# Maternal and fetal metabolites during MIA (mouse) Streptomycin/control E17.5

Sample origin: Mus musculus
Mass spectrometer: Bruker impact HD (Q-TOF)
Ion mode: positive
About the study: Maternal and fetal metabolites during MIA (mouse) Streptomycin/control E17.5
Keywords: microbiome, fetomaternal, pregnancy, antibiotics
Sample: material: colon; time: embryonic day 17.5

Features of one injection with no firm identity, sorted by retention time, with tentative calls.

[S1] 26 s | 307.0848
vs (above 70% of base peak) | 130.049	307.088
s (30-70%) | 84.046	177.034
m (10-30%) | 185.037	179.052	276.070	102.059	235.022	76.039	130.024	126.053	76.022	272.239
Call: Small ions: 84.046 C4H6NO+, 76.039 C2H6NO2+. No confident formula. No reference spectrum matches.

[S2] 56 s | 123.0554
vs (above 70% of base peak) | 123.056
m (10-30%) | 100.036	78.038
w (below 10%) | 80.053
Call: C6H7N2O+; most likely C6H6N2O as [M+H]+. No structure assigned.

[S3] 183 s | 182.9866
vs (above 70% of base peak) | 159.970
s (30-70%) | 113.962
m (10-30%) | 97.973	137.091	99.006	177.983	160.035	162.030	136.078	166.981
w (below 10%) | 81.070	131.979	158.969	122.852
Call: Likely inorganic or metal-containing ion. Confidence 0.80.
